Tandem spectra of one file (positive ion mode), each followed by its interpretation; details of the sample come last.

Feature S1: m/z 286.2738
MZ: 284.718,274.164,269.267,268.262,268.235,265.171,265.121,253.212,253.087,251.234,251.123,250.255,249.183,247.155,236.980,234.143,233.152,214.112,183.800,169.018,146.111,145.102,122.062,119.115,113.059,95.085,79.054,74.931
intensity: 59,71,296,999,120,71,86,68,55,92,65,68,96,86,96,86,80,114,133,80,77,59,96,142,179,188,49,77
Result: C17H36NO2+; most likely C17H35NO2 as [M+H]+. No structure assigned. Elutes at 6.2 min.
Annotated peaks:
  79.054 C6H7+
  95.085 C7H11+ (C10H25NO2 lost)
  113.059 C6H9O2+ (C11H27N lost)
  251.234 C17H31O+ (H2O + NH3 lost)
  268.262 C17H34NO+ (H2O lost)

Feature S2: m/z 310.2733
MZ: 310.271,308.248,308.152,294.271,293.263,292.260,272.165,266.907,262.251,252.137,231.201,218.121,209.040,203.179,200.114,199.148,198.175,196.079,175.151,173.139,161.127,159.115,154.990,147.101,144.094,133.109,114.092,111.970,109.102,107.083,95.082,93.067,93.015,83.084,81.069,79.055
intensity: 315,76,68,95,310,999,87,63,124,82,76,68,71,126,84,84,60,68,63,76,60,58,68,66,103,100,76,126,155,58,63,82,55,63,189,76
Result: Best ion formula, uncertain: C19H36NO2+. Elutes at 6.3 min.
Annotated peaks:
  79.055 C6H7+
  81.069 C6H9+
  83.084 C6H11+
  262.251 C18H32N+ (CH4O2 lost)
  292.260 C19H34NO+ (H2O lost)
  310.271 C19H36NO2+ precursor

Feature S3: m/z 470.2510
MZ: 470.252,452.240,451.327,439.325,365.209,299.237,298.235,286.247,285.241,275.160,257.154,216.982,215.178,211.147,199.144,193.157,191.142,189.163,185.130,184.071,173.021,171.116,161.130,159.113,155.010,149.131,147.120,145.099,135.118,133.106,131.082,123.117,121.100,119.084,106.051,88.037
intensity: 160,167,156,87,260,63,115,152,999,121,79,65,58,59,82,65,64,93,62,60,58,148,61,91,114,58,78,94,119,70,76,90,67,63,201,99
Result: Likely the lipid LPS 14:0 (C20H40NO9P, [M+H]+). Elutes at 6.2 min.
Annotated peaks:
  119.084 C9H11+
  121.100 C9H13+
  123.117 C9H15+
  149.131 C11H17+
  155.010 C3H8O5P+
  171.116 C13H15+
  173.021 C3H10O6P+
  184.071 C5H15NO4P+
  189.163 C14H21+
  191.142 C13H19O+
  193.157 C13H21O+
  211.147 C16H19+
  215.178 C16H23+
  257.154 C17H21O2+
  285.241 C17H33O3+ (C3H8NO6P lost)
  298.235 C17H32NO3+ (C3H9O6P lost)
  365.209 C17H34O6P+ (C3H7NO3 lost)
  452.240 C20H39NO8P+ (H2O lost)
  470.252 C20H41NO9P+ precursor

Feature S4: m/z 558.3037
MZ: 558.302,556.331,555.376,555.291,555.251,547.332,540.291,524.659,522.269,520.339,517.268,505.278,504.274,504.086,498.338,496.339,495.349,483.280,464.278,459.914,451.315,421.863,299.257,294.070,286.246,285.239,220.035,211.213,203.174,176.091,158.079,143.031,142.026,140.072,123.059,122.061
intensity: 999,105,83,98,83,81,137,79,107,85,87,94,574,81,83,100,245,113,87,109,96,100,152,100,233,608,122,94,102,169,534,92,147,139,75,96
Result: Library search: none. No formula scored well. Losses from the precursor: H2O to 540.291. Elutes at 6.2 min.

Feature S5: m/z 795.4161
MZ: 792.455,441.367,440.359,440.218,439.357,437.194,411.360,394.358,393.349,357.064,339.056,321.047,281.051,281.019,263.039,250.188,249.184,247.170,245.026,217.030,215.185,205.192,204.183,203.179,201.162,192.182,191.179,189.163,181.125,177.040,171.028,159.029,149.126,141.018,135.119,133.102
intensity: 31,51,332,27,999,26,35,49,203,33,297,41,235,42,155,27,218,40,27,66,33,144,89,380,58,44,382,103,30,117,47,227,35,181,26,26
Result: [M+H]+ of C41H62O15; a weak lead is Betavulgaroside IV, CC1(C)CCC2(C(=O)O)CCC3(C)C(=CCC4C5(C)CCC(OC6OC(C(=O)O)C(O)C(OC(OCC(=O)O)C(O)C(=O)O)C6O)C(C)(C)C5CCC43C)C2C1 or something close to it. Elutes at 6.5 min.
Annotated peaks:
  141.018 C6H5O4+
  159.029 C6H7O5+
  171.028 C7H7O5+
  189.163 C14H21+
  191.179 C14H23+
  201.162 C15H21+
  203.179 C15H23+
  249.184 C16H25O2+
  263.039 C9H11O9+
  281.051 C9H13O10+
  339.056 C11H15O12+
  393.349 C29H45+
  439.357 C30H47O2+
Chance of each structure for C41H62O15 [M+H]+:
  Betavulgaroside IV, CC1(C)CCC2(C(=O)O)CCC3(C)C(=CCC4C5(C)CCC(OC6OC(C(=O)O)C(O)C(OC(OCC(=O)O)C(O)C(=O)O)C6O)C(C)(C)C5CCC43C)C2C1 (0.68)
  none of these (0.32)

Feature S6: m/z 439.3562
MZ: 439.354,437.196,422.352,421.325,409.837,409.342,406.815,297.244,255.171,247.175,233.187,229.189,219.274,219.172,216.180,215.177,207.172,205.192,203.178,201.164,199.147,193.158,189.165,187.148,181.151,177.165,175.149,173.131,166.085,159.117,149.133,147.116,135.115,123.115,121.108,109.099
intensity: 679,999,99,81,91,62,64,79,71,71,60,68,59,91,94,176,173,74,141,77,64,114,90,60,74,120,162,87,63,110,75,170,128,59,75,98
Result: Best ion formula, uncertain: C30H47O2+. Elutes at 6.2 min.

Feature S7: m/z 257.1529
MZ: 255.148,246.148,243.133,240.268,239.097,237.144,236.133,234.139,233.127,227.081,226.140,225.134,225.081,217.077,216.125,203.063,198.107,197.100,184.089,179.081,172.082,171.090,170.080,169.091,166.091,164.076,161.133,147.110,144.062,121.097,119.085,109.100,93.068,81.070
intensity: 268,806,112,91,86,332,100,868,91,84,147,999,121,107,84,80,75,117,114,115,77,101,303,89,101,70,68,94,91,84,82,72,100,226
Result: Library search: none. No formula scored well. Losses from the precursor: HF to 237.144. Fragments with one fitting formula: 119.085 C9H11+, 81.070 C6H9+. Elutes at 6.4 min.

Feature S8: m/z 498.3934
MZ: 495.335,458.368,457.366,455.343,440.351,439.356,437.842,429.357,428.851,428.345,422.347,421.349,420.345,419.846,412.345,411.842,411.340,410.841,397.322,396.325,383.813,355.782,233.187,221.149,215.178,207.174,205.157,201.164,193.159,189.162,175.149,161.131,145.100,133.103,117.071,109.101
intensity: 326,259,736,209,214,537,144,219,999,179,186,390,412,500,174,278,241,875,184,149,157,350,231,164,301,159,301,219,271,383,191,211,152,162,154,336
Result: Best ion formula, uncertain: C32H52NO3+. This ion alone may not settle the call. Elutes at 6.2 min.

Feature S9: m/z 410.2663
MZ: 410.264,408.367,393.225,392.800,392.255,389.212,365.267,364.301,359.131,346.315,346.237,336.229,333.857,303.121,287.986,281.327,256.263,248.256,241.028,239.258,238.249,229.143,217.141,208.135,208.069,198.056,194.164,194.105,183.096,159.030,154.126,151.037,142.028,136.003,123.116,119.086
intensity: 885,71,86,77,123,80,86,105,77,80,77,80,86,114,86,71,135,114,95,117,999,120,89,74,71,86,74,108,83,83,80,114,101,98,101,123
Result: Best ion formula, uncertain: C19H41NO6P+. A better scan would help confirm this. Elutes at 6.6 min.

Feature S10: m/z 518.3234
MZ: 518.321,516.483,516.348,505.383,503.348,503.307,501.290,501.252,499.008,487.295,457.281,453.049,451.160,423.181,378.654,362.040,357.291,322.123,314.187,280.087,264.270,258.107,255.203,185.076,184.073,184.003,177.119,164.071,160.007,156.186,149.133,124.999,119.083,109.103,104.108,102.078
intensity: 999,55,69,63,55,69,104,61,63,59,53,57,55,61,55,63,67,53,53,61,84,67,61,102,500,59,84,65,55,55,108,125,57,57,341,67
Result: A weak lead: LPC 18:3, C26H48NO7P, [M+H]+. Elutes at 6.6 min.

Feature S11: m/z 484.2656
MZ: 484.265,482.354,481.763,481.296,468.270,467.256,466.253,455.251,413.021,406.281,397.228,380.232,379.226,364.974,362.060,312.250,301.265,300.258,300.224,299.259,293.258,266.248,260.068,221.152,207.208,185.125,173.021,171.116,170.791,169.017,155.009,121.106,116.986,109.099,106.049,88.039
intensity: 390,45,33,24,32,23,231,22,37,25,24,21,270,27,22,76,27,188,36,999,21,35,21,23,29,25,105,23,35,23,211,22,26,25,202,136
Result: A weak lead: LPS 15:0, C21H42NO9P, [M+H]+. Elutes at 6.6 min.
Annotated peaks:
  88.039 C3H6NO2+
  106.049 C3H8NO3+
  155.009 C3H8O5P+
  173.021 C3H10O6P+
  299.259 C18H35O3+ (C3H8NO6P lost)
  312.250 C18H34NO3+ (C3H9O6P lost)
  466.253 C21H41NO8P+ (H2O lost)
  484.265 C21H43NO9P+ precursor

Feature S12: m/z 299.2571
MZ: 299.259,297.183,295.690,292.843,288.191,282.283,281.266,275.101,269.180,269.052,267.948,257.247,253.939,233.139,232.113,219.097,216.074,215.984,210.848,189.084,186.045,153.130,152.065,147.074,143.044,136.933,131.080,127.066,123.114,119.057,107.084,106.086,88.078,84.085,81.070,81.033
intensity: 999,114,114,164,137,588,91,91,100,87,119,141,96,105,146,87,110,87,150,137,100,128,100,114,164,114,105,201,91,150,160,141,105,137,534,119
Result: Best ion formula, uncertain: C18H35O3+. A better scan would help confirm this. Some main peaks are unassigned, so the spectrum may be mixed. Elutes at 6.5 min.

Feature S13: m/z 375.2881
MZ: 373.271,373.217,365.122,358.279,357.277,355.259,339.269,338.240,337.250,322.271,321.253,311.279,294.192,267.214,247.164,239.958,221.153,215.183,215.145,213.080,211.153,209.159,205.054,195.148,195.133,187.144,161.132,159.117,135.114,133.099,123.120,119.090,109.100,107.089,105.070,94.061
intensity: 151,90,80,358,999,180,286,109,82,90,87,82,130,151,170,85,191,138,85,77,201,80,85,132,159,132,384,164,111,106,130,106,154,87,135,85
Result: Ion formula C24H39O3+; adduct and structure open. Elutes at 6.5 min.

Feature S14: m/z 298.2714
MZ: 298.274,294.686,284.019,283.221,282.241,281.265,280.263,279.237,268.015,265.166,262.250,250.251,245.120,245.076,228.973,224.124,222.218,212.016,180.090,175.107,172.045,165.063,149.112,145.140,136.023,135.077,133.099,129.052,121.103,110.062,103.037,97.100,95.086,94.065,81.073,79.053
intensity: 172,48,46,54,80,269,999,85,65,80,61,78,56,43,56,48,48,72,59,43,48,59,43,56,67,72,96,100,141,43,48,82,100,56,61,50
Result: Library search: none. No formula scored well. Fragments with one fitting formula: 97.100 C7H13+, 95.086 C7H11+, 94.065 C6H8N+. Elutes at 6.2 min.

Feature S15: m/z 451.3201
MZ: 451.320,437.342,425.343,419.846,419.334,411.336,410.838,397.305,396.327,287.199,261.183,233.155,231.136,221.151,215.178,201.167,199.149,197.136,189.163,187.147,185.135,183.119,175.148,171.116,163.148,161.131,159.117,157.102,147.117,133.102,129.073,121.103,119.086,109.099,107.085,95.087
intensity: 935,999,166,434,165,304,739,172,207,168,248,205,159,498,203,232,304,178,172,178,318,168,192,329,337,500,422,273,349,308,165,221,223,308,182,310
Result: Best ion formula, uncertain: C30H43O3+. Elutes at 6.3 min.

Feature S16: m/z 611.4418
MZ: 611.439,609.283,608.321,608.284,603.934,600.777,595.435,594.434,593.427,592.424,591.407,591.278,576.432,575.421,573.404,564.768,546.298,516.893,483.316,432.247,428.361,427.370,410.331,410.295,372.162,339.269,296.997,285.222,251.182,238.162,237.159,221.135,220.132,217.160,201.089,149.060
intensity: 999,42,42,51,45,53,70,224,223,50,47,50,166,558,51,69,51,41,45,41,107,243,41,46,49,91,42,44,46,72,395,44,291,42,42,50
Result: Best ion formula, uncertain: C37H59N2O5+. Elutes at 6.2 min.
Annotated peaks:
  149.060 C9H9O2+
  201.089 C13H13O2+
  220.132 C13H18NO2+
  237.159 C13H21N2O2+
  285.222 C20H29O+
  339.269 C24H35O+
  575.421 C37H55N2O3+ (2 H2O lost)
  593.427 C37H57N2O4+ (H2O lost)
  594.434 C37H58N2O4+•
  611.439 C37H59N2O5+ precursor

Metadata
Organism or sample type: Mus musculus
Instrument: maXis
This injection: material: feces
Data set: CalTech murine model autism study 2nd set
Tags: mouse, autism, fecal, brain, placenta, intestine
